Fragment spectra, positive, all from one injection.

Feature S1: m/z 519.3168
strong (>30%): 519.315 [C24H48NaO10+ precursor] 447.293
medium (5-30%): 448.296 89.060 [C4H9O2+]
weak (<5%): 449.307 133.087 447.236 121.102 177.114 119.086 102.068 81.071 133.102 123.081 389.257 95.086 135.082 503.343
Identity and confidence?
Ion C24H48NaO10+, likely [M+Na]+ of C24H48O10; structure open. A better scan would help confirm this. Retention time: 3.9 min.
Candidates for C24H48O10 [M+Na]+, with the chance of each: CCCCCCCOCCOCCOCCOCCOCCOCCOCCOCCC(=O)O: 0.47 | CC(O)COC(C)COC(C)COC(C)COC(C)COC(C)COC(C)COCCC(=O)O: 0.03 | none of these: 0.50

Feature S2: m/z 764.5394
strong (>30%): 89.060 [C4H9O2+] 133.086 [C6H13O3+] 177.112 [C8H17O4+]
medium (5-30%): 87.044 [C4H7O2+] 117.092 [C6H13O2+]
weak (<5%): 175.098 90.064 447.355 283.179 323.211 562.516 143.115 131.071 119.887 107.086 537.893 141.938 110.026
Annotation?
Tentative composition C36H78NO15+. Class: Organooxygen compounds. Retention time: 4.0 min.
Candidates for C36H74O15 [M+NH4]+, with the chance of each: CCCCCCCCOCCOCCOCCOCCOCCOCCOCCOCCOCCOCCOCCOCCOCCOCCO: 0.43 | none of these: 0.57

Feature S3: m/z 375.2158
strong (>30%): 375.216 [C20H32NaO5+ precursor]
medium (5-30%): 357.211 95.086 [C7H11+] 93.070 [C7H9+] 109.102 [C8H13+] 119.086 [C9H11+] 121.102 [C9H13+] 81.070 [C6H9+] 135.117 [C10H15+] 107.087 [C8H11+]
weak (<5%): 133.102 [C10H13+] 359.189 123.082 [C8H11O+] 357.171 123.118 [C9H15+] 109.066 [C7H9O+] 149.097 201.129
Annotation?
Tentative composition C20H32NaO5+. Retention time: 3.9 min.

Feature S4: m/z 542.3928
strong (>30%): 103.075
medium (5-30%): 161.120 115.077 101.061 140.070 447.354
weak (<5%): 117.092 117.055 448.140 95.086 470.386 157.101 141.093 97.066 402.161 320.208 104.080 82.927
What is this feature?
Fragments with one fitting formula: 115.077 C6H11O2+, 101.061 C5H9O2+. Retention time: 4.0 min.

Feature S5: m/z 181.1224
strong (>30%): 181.122 [C11H17O2+ precursor] 113.964
medium (5-30%): 135.117 [C10H15+] 163.112 [C11H15O+] 131.974 107.086 [C8H11+] 121.101 [C9H13+] 159.969 95.086 [C7H11+] 141.959
weak (<5%): 145.101 [C11H13+] 139.076 [C8H11O2+] 93.070 [C7H9+] 136.120 140.069 81.070 [C6H9+] 123.081 [C8H11O+] 164.115
Annotation?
Ion C11H17O2+, likely [M+H]+ of C11H16O2; structure open. Retention time: 3.8 min.

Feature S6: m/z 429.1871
strong (>30%): 133.065 [C9H9O+]
medium (5-30%): 134.068 123.082 [C8H11O+] 95.087 [C7H11+] 109.102 [C8H13+]
weak (<5%): 121.102 429.193 [C24H29O7+ precursor] 81.034 105.070 107.086 86.097 133.103 149.097 119.086 279.125 111.081 173.134 123.118
Identity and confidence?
Tentative composition C24H29O7+. Retention time: 4.0 min.

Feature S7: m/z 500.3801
strong (>30%): 117.091 [C6H13O2+] 175.133 [C9H19O3+]
medium (5-30%): 115.075 [C6H11O2+] 233.175 [C12H25O4+] 447.346 118.094 99.081 [C6H11O+] 101.096 [C6H13O+] 483.360
weak (<5%): 176.139 121.102 251.190 309.233 291.221 95.086 97.066 448.357 140.070
Annotation?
Likely PPG (8), CC(O)COC(C)COC(C)COC(C)COC(C)COC(C)COC(C)COC(C)CO (C24H50O9, [M+NH4]+). Class: Organooxygen compounds. Retention time: 3.9 min.
Candidates for C24H50O9 [M+NH4]+, with the chance of each: PPG (8), CC(O)COC(C)COC(C)COC(C)COC(C)COC(C)COC(C)COC(C)CO: 0.76 | OCCCOCCCOCCCOCCCOCCCOCCCOCCCOCCCO: 0.05 | CC(O)COC(C)COC(C)COC(C)COCC(C)OCC(C)OCC(C)OCC(C)O: 0.04 | none of these: 0.15

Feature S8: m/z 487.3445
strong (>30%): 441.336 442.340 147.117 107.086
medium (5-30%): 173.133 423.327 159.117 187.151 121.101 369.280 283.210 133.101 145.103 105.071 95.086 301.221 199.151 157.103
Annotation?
Losses from the precursor: CH2O2 to 441.336, CH2O2 + H2O to 423.327. Fragments with one fitting formula: 173.133 C13H17+, 159.117 C12H15+, 147.117 C11H15+, 133.101 C10H13+, 121.101 C9H13+, 107.086 C8H11+, 105.071 C8H9+, 95.086 C7H11+. Retention time: 4.0 min.

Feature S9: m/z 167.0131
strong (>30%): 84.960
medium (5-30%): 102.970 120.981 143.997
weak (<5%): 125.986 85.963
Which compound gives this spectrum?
Reads as inorganic or metal-containing ion. Retention time: 4.0 min.

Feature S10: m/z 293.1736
strong (>30%): 233.133 91.054 [C7H7+] 105.070 [C8H9+] 293.177 [C17H25O4+ precursor] 117.070 [C9H9+]
medium (5-30%): 275.169 81.071 [C6H9+] 234.139 95.086 [C7H11+] 121.102 [C9H13+] 107.087 [C8H11+] 277.183 191.088 131.086 [C10H11+] 133.102 [C10H13+] 123.081 [C8H11O+] 93.071 [C7H9+] 119.086 [C9H11+]
What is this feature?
Tentative composition C17H25O4+. Another ion of the same compound would help confirm this. Retention time: 3.8 min.

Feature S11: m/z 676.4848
strong (>30%): 89.060 [C4H9O2+] 177.112 [C8H17O4+]
medium (5-30%): 133.086 [C6H13O3+] 235.154 [C11H23O5+]
weak (<5%): 87.045 [C4H7O2+] 117.092 90.064 178.119 131.072 107.071 447.354 195.124 175.135 140.070 134.091 236.159
What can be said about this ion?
[M+NH4]+ of C32H66O13; best candidate, uncertain: CCCCCCCCOCCOCCOCCOCCOCCOCCOCCOCCOCCOCCOCCOCCO. Class: Organooxygen compounds. Retention time: 4.0 min.
Candidates for C32H66O13 [M+NH4]+, with the chance of each: CCCCCCCCOCCOCCOCCOCCOCCOCCOCCOCCOCCOCCOCCOCCO: 0.69 | none of these: 0.31

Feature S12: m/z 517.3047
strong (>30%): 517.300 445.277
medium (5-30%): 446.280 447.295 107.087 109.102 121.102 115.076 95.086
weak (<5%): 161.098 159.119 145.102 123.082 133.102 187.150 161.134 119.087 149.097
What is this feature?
Fragments with one fitting formula: 121.102 C9H13+, 115.076 C6H11O2+, 109.102 C8H13+, 107.087 C8H11+, 95.086 C7H11+. Retention time: 4.0 min.

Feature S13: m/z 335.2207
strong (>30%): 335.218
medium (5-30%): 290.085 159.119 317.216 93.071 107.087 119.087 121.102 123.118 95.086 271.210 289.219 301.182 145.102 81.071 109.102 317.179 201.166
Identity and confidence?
Fragments with one fitting formula: 145.102 C11H13+, 121.102 C9H13+, 119.087 C9H11+, 109.102 C8H13+, 107.087 C8H11+, 95.086 C7H11+, 93.071 C7H9+, 81.071 C6H9+. Retention time: 3.9 min.

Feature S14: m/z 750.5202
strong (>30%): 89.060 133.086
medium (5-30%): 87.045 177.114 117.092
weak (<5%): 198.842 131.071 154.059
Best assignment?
Fragments with one fitting formula: 117.092 C6H13O2+, 89.060 C4H9O2+, 87.045 C4H7O2+. Ranked ion formulas (unconfirmed): C42H72NO10+ (score 0.09, explains 88%). Retention time: 3.8 min.

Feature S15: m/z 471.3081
strong (>30%): 102.091 [C5H12NO+] 131.070 [C6H11O3+]
medium (5-30%): 123.118 [C9H15+] 81.071 [C6H9+] 89.060 131.087 109.102 [C8H13+] 447.351 121.102 [C9H13+] 95.086 [C7H11+] 133.103 [C10H13+] 119.087 [C9H11+] 159.119 132.075 149.097 [C10H13O+] 93.071 [C7H9+] 87.045 [C4H7O2+] 145.103
What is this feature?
Ion C24H43N2O7+, likely [M+H]+ of C24H42N2O7; structure open. A better scan would help confirm this. Retention time: 3.8 min.

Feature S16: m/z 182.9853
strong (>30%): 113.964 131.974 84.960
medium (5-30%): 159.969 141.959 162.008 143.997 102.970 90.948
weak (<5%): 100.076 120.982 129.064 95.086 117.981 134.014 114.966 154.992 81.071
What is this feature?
Reads as inorganic or metal-containing ion. Retention time: 4.0 min.

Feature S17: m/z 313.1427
strong (>30%): 295.132 [C19H19O3+]
medium (5-30%): 296.135 248.901 241.090 225.056 [C14H9O3+] 266.915 86.097 227.075 199.078 295.102
weak (<5%): 253.126 84.961 81.071 [C6H9+] 95.086 121.102 232.930 192.912 250.941
What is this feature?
Tentative composition C19H21O4+. A better scan would help confirm this. Retention time: 3.9 min.

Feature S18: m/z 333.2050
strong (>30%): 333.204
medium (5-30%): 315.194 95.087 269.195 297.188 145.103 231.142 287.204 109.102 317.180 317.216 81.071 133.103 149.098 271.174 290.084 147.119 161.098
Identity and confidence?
Tentative composition C20H29O4+. A better scan would help confirm this. Retention time: 3.9 min.

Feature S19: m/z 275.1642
strong (>30%): 275.164 [C17H23O3+ precursor] 147.081 [C10H11O+]
medium (5-30%): 229.159 [C16H21O+] 173.096 [C12H13O+] 107.049 [C7H7O+] 109.101 [C8H13+] 133.065 [C9H9O+] 159.081 [C11H11O+] 95.086 [C7H11+] 257.154 [C17H21O2+] 210.954 97.066 [C6H9O+] 230.166
weak (<5%): 109.066 [C7H9O+] 83.086 [C6H11+] 81.071 [C6H9+] 148.086 121.102 [C9H13+]
Identity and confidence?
[M+H]+ of C17H22O3; best candidate, uncertain: Podocarpic acid, CC1(C(=O)O)CCCC2(C)c3cc(O)ccc3CCC12. Retention time: 4.0 min.
Candidates for C17H22O3 [M+H]+, with the chance of each: Podocarpic acid, CC1(C(=O)O)CCCC2(C)c3cc(O)ccc3CCC12: 0.53 | 13-Hydroxy-8,11,13-podocarpatrien-18-oic acid, CC1(C(=O)O)CCCC2(C)c3ccc(O)cc3CCC12: 0.16 | none of these: 0.31

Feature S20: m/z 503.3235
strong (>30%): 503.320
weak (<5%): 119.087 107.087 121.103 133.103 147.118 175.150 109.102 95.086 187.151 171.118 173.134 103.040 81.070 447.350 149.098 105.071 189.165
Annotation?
Composition C24H48NaO9+; not identified further. Another ion of the same compound would help confirm this. Retention time: 4.0 min.

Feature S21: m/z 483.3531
strong (>30%): 117.091 [C6H13O2+]
medium (5-30%): 175.133 [C9H19O3+] 447.347 115.075 [C6H11O2+] 118.096 233.175 [C12H25O4+]
weak (<5%): 99.081 [C6H11O+] 101.096 176.136 448.350 97.066 135.082 135.103 121.102 309.230 251.188
Annotation?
[M+H]+ of C24H50O9; best candidate, uncertain: PPG (8), CC(O)COC(C)COC(C)COC(C)COC(C)COC(C)COC(C)COC(C)CO. Class: Organooxygen compounds. Retention time: 3.8 min.
Candidates for C24H50O9 [M+H]+, with the chance of each: PPG (8), CC(O)COC(C)COC(C)COC(C)COC(C)COC(C)COC(C)COC(C)CO: 0.62 | CC(O)COC(C)COC(C)COC(C)COCC(C)OCC(C)OCC(C)OCC(C)O: 0.06 | OCCCOCCCOCCCOCCCOCCCOCCCOCCCOCCCO: 0.06 | none of these: 0.26

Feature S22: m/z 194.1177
strong (>30%): 194.118 [C11H16NO2+ precursor] 135.044 [C8H7O2+]
medium (5-30%): 113.964 178.050 150.055 [C8H8NO2+] 131.974 136.047
weak (<5%): 107.049 [C7H7O+] 149.961 89.060 93.070 172.977 135.117 109.959 125.964 95.086 107.085 122.060
Identity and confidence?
Ion C11H16NO2+, likely [M+H]+ of C11H15NO2; structure open. Retention time: 4.0 min.

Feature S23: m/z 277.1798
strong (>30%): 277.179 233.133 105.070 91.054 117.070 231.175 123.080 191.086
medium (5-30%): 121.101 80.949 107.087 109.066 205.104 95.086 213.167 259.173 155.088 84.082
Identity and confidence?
Losses from the precursor: CH2O2 to 231.175. Fragments with one fitting formula: 121.101 C9H13+, 117.070 C9H9+, 109.066 C7H9O+, 107.087 C8H11+, 105.070 C8H9+, 95.086 C7H11+, 91.054 C7H7+, 84.082 C5H10N+. Retention time: 4.0 min.

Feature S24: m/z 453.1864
strong (>30%): 453.186 [C25H28F2NaO4+ precursor] 101.060 [C5H9O2+]
medium (5-30%): 413.275 95.086 [C7H11+] 133.102
weak (<5%): 107.086 81.071 [C6H9+] 147.118 [C8H16FO+] 119.086 89.060 121.102 109.102 [C8H13+] 159.118 [C9H16FO+] 131.051 [C6H8FO2+] 374.413 105.071 140.070 145.102
What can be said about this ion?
Tentative composition C25H28F2NaO4+. Retention time: 4.0 min.

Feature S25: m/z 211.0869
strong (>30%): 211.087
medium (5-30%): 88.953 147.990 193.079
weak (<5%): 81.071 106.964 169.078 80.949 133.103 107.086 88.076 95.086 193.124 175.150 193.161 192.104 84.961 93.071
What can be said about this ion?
Tentative composition C13H11N2O+. The call may need more than this one scan. Retention time: 4.0 min.

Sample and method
Organism: Zea mays with Bacillus subtilis
Mass spectrometer: Q-Exactive
Preparation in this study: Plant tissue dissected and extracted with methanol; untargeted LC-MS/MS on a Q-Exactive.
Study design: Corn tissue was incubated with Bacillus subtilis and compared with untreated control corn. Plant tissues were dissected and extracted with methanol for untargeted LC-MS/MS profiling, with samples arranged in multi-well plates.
Material: corn plant tissue
Extract: methanol
Treatment: Bacillus subtilis inoculation
Study: Corn-Bacillus Interaction V
